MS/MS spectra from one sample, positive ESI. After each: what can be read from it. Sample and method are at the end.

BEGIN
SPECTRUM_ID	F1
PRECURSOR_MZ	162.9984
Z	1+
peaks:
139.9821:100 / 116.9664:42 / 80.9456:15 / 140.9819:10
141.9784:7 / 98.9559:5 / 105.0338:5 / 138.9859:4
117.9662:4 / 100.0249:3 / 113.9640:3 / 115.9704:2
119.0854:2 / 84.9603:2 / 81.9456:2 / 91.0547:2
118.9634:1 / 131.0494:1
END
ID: Reads as inorganic or metal-containing ion. Retention time: 3.0 min.

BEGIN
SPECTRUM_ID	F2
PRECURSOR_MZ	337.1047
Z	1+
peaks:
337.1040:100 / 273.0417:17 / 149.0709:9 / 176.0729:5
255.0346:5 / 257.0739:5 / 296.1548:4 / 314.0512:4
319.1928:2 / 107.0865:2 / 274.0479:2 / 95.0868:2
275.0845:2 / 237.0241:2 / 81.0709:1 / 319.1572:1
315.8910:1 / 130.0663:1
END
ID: Tentative composition C18H18NaO5+. The call may need more than this one scan. Retention time: 3.0 min.

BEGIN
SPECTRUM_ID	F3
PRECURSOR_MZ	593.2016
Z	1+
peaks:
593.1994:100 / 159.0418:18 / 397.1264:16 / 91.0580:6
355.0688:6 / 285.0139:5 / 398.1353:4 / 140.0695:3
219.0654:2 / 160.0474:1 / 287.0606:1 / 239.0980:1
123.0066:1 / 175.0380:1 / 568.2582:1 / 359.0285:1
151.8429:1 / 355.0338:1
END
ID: C30H34NaO11+; most likely C30H34O11 as [M+Na]+. No structure assigned. This ion alone may not settle the call. Retention time: 3.1 min.
Assigned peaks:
  593.1994 C30H34NaO11+ precursor
  355.0688 C15H15O10+
  287.0606 C8H15O11+
  219.0654 C12H11O4+
  159.0418 C8H8NaO2+

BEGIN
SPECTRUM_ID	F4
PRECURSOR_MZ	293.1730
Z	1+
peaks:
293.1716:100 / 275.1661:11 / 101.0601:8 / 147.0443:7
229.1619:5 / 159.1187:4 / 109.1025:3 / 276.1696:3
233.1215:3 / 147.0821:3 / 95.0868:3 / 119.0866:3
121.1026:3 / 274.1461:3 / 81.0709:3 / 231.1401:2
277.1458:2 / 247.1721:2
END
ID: Tentative formulas, best first: C17H25O4+ 0.74. Top candidate: [M+H]+ of C17H24O4. Under C17H25O4+: assigned ions: 275.1661 C17H23O3+, 147.0443 C9H7O2+, 119.0866 C9H11+, 101.0601 C5H9O2+, 81.0709 C6H9+. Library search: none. Retention time: 3.2 min.

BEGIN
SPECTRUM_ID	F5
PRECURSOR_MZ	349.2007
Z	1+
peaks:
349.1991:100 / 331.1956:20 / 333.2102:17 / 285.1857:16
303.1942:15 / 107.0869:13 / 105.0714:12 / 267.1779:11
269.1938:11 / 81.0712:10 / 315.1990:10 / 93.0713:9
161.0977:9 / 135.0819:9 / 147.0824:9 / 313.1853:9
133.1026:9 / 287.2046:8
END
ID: Composition C20H29O5+; not identified further. This scan alone may not settle the call. Retention time: 3.2 min.

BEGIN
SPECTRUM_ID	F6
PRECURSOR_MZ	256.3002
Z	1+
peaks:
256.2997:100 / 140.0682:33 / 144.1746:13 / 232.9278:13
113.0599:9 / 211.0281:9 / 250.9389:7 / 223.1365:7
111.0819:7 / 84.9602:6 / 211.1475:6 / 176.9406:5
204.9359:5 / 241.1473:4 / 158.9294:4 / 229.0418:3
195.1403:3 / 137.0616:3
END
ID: Tentative composition C17H38N+. The call may need more than this one scan. Retention time: 3.2 min.

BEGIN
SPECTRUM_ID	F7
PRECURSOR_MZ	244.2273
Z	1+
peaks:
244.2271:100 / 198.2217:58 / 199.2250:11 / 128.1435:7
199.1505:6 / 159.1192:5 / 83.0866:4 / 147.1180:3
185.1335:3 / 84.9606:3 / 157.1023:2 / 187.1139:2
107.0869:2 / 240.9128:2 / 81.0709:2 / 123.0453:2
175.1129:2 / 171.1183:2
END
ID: C14H30NO2+; most likely C14H29NO2 as [M+H]+. No structure assigned. Likely class: Carboxylic acids and derivatives. Retention time: 3.2 min.
Ranked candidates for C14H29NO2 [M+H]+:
  CCCCCCCCNC(C(=O)O)C(C)CC (0.24)
  2-Amino-tetradecanoic acid, CCCCCCCCCCCCC(N)C(=O)O (0.05)
  CCCCCCNC(CCCCCC)C(=O)O (in silico) (0.03)
  CCCCCCCNC(CCCCC)C(=O)O (in silico) (0.03)
  none of these (0.65)
Assigned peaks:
  244.2271 C14H30NO2+ precursor
  198.2217 C13H28N+ loss of CH2O2
  128.1435 C8H18N+ loss of C6H12O2
  83.0866 C6H11+ loss of C8H19NO2

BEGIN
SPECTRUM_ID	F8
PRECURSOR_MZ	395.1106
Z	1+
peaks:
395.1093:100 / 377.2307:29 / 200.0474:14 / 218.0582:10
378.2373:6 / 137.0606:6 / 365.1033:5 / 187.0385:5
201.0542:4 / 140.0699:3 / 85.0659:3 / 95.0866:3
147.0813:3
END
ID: Tentative composition C20H20NaO7+. Retention time: 3.3 min.

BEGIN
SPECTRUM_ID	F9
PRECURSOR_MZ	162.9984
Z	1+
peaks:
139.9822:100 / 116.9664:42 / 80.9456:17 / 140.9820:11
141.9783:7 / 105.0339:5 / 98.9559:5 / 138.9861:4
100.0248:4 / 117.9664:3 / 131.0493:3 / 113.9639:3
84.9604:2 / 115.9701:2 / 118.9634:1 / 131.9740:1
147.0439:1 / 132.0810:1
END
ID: Reads as inorganic or metal-containing ion. Retention time: 3.3 min.

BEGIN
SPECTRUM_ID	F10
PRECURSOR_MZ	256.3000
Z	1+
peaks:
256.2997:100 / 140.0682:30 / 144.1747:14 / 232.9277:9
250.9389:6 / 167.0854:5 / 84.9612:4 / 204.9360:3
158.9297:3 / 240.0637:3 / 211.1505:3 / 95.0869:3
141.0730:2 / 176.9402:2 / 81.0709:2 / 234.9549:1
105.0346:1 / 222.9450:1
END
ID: Tentative composition C17H38N+. The call may need more than this one scan. Retention time: 3.3 min.

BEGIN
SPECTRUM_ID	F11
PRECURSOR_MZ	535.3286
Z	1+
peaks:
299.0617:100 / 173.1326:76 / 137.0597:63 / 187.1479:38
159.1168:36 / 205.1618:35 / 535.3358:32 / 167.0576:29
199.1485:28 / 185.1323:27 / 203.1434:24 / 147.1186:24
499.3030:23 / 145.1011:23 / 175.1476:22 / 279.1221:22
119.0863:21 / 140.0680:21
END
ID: C30H47O8+; most likely C30H46O8 as [M+H]+. No structure assigned. Retention time: 3.3 min.

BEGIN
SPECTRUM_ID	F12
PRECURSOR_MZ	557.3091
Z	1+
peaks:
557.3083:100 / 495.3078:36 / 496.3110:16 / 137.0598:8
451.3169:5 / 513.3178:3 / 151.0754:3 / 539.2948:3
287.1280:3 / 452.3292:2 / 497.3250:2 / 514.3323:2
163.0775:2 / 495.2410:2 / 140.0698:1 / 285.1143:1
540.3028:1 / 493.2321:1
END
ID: C30H46NaO8+; most likely C30H46O8 as [M+Na]+. No structure assigned. Retention time: 3.3 min.
Assigned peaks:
  557.3083 C30H46NaO8+ precursor
  539.2948 C30H44NaO7+ loss of H2O
  513.3178 C29H46NaO6+ loss of CO2
  495.3078 C29H44NaO5+ loss of CH2O3
  451.3169 C28H44NaO3+ loss of C2H2O5
  287.1280 C17H19O4+
  151.0754 C9H11O2+
  137.0598 C8H9O2+

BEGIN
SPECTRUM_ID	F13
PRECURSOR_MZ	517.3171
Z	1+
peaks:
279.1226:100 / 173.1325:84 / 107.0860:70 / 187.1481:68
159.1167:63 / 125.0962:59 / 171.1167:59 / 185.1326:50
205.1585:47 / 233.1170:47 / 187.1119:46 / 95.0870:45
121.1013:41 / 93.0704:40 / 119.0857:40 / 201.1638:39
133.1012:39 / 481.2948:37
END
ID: C30H45O7+; most likely C30H44O7 as [M+H]+. No structure assigned. Retention time: 3.3 min.
Assigned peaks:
  481.2948 C30H41O5+ loss of 2 H2O
  279.1226 C15H19O5+
  233.1170 C14H17O3+
  205.1585 C14H21O+
  201.1638 C15H21+
  187.1481 C14H19+
  187.1119 C13H15O+
  185.1326 C14H17+
  173.1325 C13H17+
  171.1167 C13H15+
  159.1167 C12H15+
  125.0962 C8H13O+
  119.0857 C9H11+
  107.0860 C8H11+
  93.0704 C7H9+

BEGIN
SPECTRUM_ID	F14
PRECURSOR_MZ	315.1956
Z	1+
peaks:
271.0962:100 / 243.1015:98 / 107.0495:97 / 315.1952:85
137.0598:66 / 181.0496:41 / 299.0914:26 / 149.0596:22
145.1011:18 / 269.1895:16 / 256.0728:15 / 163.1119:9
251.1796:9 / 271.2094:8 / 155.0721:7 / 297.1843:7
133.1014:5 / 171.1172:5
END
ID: Composition C20H27O3+; not identified further. This scan alone may not settle the call. Retention time: 3.3 min.
Assigned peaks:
  315.1952 C20H27O3+ precursor
  297.1843 C20H25O2+ loss of H2O
  269.1895 C19H25O+ loss of CH2O2
  251.1796 C19H23+ loss of CH2O2 + H2O
  243.1015 C15H15O3+ loss of C5H12
  171.1172 C13H15+ loss of C7H12O3
  163.1119 C11H15O+ loss of C9H12O2
  149.0596 C9H9O2+ loss of C11H18O
  145.1011 C11H13+ loss of C9H14O3
  137.0598 C8H9O2+ loss of C12H18O
  107.0495 C7H7O+

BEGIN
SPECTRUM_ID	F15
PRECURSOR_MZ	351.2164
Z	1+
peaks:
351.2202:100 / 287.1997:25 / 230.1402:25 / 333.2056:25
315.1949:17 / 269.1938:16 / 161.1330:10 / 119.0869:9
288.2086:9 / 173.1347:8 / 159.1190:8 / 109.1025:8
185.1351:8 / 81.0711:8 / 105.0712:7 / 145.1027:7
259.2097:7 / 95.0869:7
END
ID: Mass differences fit H2O to 333.2056, 2 H2O to 315.1949, CH2O2 + H2O to 287.1997. Fragments with one fitting formula: 161.1330 C12H17+, 109.1025 C8H13+, 81.0711 C6H9+. No formula scored well. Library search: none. Retention time: 3.3 min.

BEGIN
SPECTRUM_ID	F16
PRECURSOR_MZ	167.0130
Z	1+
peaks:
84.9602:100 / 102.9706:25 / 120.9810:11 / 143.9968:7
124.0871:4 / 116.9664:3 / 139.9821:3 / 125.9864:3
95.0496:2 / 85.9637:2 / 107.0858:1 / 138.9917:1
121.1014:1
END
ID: Reads as inorganic or metal-containing ion. Retention time: 3.3 min.

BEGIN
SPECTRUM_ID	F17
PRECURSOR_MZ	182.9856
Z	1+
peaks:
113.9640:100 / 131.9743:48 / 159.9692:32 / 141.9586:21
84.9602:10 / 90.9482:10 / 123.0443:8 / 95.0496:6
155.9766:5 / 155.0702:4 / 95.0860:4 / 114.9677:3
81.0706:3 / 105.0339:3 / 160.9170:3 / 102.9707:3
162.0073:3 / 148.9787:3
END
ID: Reads as inorganic or metal-containing ion. Retention time: 3.4 min.

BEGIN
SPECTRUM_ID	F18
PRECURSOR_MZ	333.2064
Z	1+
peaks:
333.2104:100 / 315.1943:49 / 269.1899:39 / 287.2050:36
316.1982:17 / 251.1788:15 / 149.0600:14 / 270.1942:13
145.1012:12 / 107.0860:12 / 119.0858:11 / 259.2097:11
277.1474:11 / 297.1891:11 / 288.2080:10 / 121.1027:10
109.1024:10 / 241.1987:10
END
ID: Mass differences fit H2O to 315.1943, CH2O2 + H2O to 269.1899. Fragments with one fitting formula: 145.1012 C11H13+, 119.0858 C9H11+, 109.1024 C8H13+, 107.0860 C8H11+. No formula scored well. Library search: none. Retention time: 3.4 min.

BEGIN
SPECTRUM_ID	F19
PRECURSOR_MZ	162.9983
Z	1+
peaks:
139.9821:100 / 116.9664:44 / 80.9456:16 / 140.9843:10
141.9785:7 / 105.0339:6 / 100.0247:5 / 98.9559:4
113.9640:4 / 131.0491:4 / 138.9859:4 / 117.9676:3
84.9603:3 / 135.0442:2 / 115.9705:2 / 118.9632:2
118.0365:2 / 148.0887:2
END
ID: Reads as inorganic or metal-containing ion. Retention time: 3.4 min.

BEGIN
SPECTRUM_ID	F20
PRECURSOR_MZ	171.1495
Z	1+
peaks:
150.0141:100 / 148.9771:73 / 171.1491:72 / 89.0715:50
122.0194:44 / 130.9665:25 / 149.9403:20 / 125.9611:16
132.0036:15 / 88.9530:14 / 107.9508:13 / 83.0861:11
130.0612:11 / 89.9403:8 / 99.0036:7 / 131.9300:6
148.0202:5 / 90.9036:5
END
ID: Tentative composition C9H19N2O+. The call may need more than this one scan. Much of the strong signal is not assigned to this ion. Retention time: 3.4 min.

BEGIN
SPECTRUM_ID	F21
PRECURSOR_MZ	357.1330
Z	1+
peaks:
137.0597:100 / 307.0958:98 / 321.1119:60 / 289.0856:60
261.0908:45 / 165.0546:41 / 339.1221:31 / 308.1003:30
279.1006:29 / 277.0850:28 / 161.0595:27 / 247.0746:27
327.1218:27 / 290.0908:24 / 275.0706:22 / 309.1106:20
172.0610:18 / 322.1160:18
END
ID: Tentatively Balanophonin, COc1cc(C2Oc3c(OC)cc(C=CC=O)cc3C2CO)ccc1O or a related isomer (C20H20O6, [M+H]+). Retention time: 3.4 min.
Ranked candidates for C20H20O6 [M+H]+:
  Balanophonin, COc1cc(C2Oc3c(OC)cc(C=CC=O)cc3C2CO)ccc1O (0.43)
  COc1cc2c(cc1O)-c1c(OC)cc(C=CC=O)cc1C(CO)C2O (0.04)
  none of these (0.53)
Assigned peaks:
  339.1221 C20H19O5+ loss of H2O
  327.1218 C19H19O5+ loss of CH2O
  321.1119 C20H17O4+ loss of 2 H2O
  309.1106 C19H17O4+ loss of CH4O2
  307.0958 C19H15O4+ loss of CH6O2
  289.0856 C19H13O3+ loss of CH8O3
  279.1006 C18H15O3+ loss of C2H6O3
  277.0850 C18H13O3+ loss of C2H8O3
  275.0706 C18H11O3+ loss of C2H10O3
  261.0908 C18H13O2+ loss of C2H8O4
  247.0746 C17H11O2+ loss of C3H10O4
  165.0546 C9H9O3+ loss of C11H12O3
  161.0595 C10H9O2+ loss of C10H12O4
  137.0597 C8H9O2+

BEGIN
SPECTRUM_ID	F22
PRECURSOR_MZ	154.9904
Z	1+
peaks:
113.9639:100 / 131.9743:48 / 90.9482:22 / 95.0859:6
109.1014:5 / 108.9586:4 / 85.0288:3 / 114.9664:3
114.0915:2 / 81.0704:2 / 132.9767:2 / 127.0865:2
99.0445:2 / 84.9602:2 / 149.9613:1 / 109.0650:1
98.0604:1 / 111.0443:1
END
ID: Reads as iron adduct ion (FeC4H7N2O+). Retention time: 3.4 min.

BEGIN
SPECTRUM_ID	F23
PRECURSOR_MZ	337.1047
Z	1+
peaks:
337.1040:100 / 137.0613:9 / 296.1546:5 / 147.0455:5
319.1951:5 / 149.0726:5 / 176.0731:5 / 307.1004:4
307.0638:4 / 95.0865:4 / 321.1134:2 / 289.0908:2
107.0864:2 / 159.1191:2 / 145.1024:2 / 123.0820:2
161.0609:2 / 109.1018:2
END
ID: Tentative composition C18H18NaO5+. This scan alone may not settle the call. Retention time: 3.4 min.

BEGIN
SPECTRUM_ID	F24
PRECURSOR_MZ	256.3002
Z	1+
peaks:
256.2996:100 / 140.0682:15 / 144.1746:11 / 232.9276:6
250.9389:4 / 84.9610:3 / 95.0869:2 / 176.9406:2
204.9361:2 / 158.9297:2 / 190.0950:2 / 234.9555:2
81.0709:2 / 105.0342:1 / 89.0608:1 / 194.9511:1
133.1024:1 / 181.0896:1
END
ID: Tentative composition C17H38N+. This scan alone may not settle the call. Retention time: 3.4 min.

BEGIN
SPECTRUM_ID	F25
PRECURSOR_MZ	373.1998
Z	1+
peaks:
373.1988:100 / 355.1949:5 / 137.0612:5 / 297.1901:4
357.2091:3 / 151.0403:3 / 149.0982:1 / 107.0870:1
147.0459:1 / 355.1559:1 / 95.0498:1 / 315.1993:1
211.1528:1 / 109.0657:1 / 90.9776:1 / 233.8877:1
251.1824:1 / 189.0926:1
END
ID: Composition C22H29O5+; not identified further. This scan alone may not settle the call. Retention time: 3.4 min.

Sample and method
Organism listed for the study: Homo sapiens
Instrument: Q Exactive
Preparation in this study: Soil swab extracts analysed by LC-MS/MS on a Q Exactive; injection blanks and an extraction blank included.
Run details: health: pre rupture; treatment: corpse decomposition; time: 0 days since placement; material: soil beneath corpse left hip; setting: pine forest
Project: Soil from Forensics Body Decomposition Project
